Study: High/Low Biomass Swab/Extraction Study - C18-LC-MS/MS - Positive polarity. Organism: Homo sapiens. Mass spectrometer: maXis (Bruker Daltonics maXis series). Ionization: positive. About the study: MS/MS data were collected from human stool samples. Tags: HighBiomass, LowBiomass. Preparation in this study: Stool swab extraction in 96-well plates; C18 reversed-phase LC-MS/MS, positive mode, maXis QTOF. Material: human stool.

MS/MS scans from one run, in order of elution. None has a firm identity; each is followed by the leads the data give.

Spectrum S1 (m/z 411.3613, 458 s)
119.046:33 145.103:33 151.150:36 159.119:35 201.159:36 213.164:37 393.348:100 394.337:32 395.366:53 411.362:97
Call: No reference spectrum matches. Tentative formulas, best first: C29H47O+ 0.68; C24H47N2O3+ 0.27. If C29H47O+: fragment formulas: 393.348 C29H45+, 213.164 C16H21+, 151.150 C11H19+. Neutral losses: H2O to 393.348.

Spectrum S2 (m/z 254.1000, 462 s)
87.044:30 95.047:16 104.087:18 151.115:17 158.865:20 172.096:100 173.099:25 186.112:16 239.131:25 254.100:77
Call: Ion formula probably C10H17NNaO5+.

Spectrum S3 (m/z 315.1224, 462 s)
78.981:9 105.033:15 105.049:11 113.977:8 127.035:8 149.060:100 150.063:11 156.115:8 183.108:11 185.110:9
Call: [M+H]+ of C18H18O5; a weak lead is Diethylene glycol dibenzoate, O=C(OCCOCCOC(=O)c1ccccc1)c1ccccc1 or something close to it. Estimated probability 0.57.
Candidates for C18H18O5 [M+H]+, with the chance of each: Diethylene glycol dibenzoate, O=C(OCCOCCOC(=O)c1ccccc1)c1ccccc1, p=0.43 | something else, p=0.57
Annotated peaks: 105.033 = C7H5O+ | 149.060 = C9H9O2+

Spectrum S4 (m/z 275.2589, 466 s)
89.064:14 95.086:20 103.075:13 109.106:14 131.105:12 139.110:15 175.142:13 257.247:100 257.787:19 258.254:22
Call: Ion formula probably C16H35O3+. Estimated probability 0.55.
Annotated peaks: 95.086 = C7H11+ | 103.075 = C5H11O2+ | 257.247 = C16H33O2+

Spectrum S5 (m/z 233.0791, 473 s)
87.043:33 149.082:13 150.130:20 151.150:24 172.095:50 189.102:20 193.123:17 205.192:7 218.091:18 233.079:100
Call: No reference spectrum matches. No confident formula. Small ions: 87.043 C4H7O2+.

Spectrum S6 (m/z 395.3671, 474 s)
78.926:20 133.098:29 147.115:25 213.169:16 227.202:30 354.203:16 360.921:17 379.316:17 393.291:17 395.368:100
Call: Ion formula probably C29H47+. A better scan would help confirm this. Some main peaks are unassigned, so the spectrum may be mixed.

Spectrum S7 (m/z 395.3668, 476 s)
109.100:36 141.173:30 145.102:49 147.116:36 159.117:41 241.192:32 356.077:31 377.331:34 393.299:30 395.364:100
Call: Ion formula probably C29H47+. A better scan would help confirm this. Some main peaks are unassigned, so the spectrum may be mixed.

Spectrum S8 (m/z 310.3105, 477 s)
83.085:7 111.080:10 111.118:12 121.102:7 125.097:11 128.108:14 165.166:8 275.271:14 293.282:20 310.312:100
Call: Likely the lipid FA 20:1 amide (C20H39NO, [M+H]+). Estimated probability 0.74.
Annotated peaks: 83.085 = C6H11+ | 111.080 = C7H11O+ | 111.118 = C8H15+ | 121.102 = C9H13+ | 125.097 = C8H13O+ | 128.108 = C7H14NO+ | 293.282 = C20H37O+ | 310.312 = precursor

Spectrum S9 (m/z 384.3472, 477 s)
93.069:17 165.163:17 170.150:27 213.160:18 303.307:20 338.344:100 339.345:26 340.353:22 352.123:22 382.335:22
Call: Ion formula probably C23H46NO3+.

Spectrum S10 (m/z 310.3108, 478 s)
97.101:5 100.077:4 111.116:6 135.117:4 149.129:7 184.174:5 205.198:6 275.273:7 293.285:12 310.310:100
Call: Likely the lipid FA 20:1 amide (C20H39NO, [M+H]+).

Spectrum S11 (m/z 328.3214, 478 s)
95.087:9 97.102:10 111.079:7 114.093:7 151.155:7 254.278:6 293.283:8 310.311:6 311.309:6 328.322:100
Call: Composition C20H42NO2+; not identified further.

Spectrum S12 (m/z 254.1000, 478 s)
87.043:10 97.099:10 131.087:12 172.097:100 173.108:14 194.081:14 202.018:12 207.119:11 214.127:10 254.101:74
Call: C10H17NNaO5+; most likely C10H17NO5 as [M+Na]+. No structure assigned. Likely class: Carboxylic acids and derivatives. A better scan would help confirm this. Estimated probability 0.82.
Candidates for C10H17NO5 [M+Na]+, with the chance of each: 2-[acetyl(2-acetyloxyethyl)amino]ethyl acetate, CC(=O)OCCN(CCOC(C)=O)C(C)=O, p=0.34 | (2-acetamido-3-acetyloxybutyl) acetate, CC(=O)NC(COC(C)=O)C(C)OC(C)=O, p=0.03 | something else, p=0.63
Annotated peaks: 87.043 = C4H7O2+ | 131.087 = C10H11+ | 172.097 = C8H14NO3+ | 254.101 = precursor

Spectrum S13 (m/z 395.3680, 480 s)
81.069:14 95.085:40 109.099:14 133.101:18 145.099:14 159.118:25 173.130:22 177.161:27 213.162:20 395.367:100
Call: Ion formula probably C29H47+. A better scan would help confirm this.

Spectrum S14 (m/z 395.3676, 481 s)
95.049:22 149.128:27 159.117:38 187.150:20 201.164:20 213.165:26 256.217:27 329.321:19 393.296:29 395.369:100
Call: Ion formula probably C29H47+. A better scan would help confirm this.

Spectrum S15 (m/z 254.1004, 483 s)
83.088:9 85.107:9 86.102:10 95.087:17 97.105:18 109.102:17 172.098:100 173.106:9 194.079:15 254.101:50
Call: C10H17NNaO5+; most likely C10H17NO5 as [M+Na]+. No structure assigned. Likely class: Carboxylic acids and derivatives. A better scan would help confirm this. Estimated probability 0.85.
Candidates for C10H17NO5 [M+Na]+, with the chance of each: 2-[acetyl(2-acetyloxyethyl)amino]ethyl acetate, CC(=O)OCCN(CCOC(C)=O)C(C)=O, p=0.34 | (2-acetamido-3-acetyloxybutyl) acetate, CC(=O)NC(COC(C)=O)C(C)OC(C)=O, p=0.03 | something else, p=0.63
Annotated peaks: 95.087 = C7H11+ | 109.102 = C8H13+ | 172.098 = C8H14NO3+ | 194.079 = C8H13NNaO3+ | 254.101 = precursor

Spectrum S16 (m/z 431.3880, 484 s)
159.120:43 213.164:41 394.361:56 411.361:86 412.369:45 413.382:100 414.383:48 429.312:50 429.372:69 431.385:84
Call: Ion formula probably C29H51O2+.

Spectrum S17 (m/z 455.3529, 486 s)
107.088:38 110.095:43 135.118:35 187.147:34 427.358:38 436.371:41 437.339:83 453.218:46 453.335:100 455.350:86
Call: Composition C30H47O3+; not identified further. Some main peaks are unassigned, so the spectrum may be mixed.

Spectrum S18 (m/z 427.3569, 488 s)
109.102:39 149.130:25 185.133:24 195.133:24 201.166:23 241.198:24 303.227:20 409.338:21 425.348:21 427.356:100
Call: Ion formula probably C29H47O2+. Some main peaks are unassigned, so the spectrum may be mixed.

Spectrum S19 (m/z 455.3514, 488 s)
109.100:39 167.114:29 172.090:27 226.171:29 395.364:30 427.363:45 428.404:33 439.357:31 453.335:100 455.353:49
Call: Composition C30H47O3+; not identified further. A better scan would help confirm this. Some main peaks are unassigned, so the spectrum may be mixed.

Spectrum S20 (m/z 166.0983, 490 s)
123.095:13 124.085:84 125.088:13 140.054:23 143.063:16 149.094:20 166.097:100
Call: Ion formula probably C8H12N3O+. A better scan would help confirm this.

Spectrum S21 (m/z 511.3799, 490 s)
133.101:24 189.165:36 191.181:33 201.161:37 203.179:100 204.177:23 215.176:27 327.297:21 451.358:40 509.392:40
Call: Ion formula probably C33H51O4+. Likely class: Prenol lipids. Estimated probability 0.87.
Annotated peaks: 133.101 = C10H13+ | 189.165 = C14H21+ | 191.181 = C14H23+ | 203.179 = C15H23+ | 451.358 = C31H47O2+

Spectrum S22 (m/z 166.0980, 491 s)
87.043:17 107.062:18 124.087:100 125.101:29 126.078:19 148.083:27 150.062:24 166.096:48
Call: Ion formula probably C8H12N3O+. A better scan would help confirm this. Estimated probability 0.62.
Annotated peaks: 107.062 = C6H7N2+ | 124.087 = C6H10N3+ | 166.096 = precursor

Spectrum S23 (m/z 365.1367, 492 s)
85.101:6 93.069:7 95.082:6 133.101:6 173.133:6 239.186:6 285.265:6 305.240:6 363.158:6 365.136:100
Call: Composition C20H22NaO5+; not identified further. Another ion of the same compound would help confirm this.

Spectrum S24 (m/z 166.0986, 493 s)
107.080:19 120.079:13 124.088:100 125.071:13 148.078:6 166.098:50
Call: C8H12N3O+; most likely C8H11N3O as [M+H]+. No structure assigned. A better scan would help confirm this. Estimated probability 0.74.
Annotated peaks: 124.088 = C6H10N3+ | 125.071 = C6H9N2O+ | 166.098 = precursor

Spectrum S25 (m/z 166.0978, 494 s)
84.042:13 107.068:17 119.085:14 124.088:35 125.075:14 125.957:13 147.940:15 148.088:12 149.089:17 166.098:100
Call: Ion formula probably C8H12N3O+. A better scan would help confirm this.

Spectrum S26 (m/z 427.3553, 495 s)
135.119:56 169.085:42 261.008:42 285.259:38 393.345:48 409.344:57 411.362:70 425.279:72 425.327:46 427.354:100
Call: Ion formula probably C29H47O2+. A better scan would help confirm this. Some main peaks are unassigned, so the spectrum may be mixed.

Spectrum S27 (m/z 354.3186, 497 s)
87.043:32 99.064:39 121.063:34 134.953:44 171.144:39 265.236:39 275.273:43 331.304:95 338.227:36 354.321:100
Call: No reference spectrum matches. No confident formula. Small ions: 87.043 C4H7O2+.

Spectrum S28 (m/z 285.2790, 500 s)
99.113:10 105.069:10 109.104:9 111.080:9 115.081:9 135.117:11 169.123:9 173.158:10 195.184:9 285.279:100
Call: Ion formula probably C18H37O2+.

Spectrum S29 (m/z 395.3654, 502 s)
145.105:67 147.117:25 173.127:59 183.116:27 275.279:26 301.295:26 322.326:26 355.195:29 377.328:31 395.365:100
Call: Ion formula probably C29H47+. A better scan would help confirm this. Some main peaks are unassigned, so the spectrum may be mixed.

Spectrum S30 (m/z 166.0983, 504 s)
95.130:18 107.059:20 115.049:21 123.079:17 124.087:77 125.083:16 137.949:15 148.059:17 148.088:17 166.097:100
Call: Ion formula probably C8H12N3O+. Estimated probability 0.59.
Candidates for C8H11N3O [M+H]+, with the chance of each: N-(2,4-diaminophenyl)acetamide, CC(=O)Nc1ccc(N)cc1N, p=0.07 | CC(=O)Nc1nc(N)ccc1C (in silico), p=0.04 | something else, p=0.89
Annotated peaks: 107.059 = C6H7N2+ | 124.087 = C6H10N3+ | 148.088 = C8H10N3+ | 166.097 = precursor

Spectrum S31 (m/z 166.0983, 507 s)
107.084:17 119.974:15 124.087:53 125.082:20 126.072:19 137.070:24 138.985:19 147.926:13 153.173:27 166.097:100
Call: Composition C8H12N3O+; not identified further. A better scan would help confirm this.

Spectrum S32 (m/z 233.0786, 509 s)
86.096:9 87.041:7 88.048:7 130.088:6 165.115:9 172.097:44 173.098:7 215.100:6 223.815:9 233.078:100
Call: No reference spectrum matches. No confident formula. Small ions: 130.088 C6H12NO2+, 86.096 C5H12N+.

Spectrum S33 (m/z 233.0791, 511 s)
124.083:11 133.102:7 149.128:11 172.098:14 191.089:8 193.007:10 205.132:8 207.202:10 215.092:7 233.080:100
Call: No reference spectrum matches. No confident formula. Small ions: 133.102 C10H13+.

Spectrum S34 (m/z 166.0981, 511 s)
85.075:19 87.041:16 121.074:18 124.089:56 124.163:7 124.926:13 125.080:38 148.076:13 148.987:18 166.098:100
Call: Ion formula probably C8H12N3O+. A better scan would help confirm this.
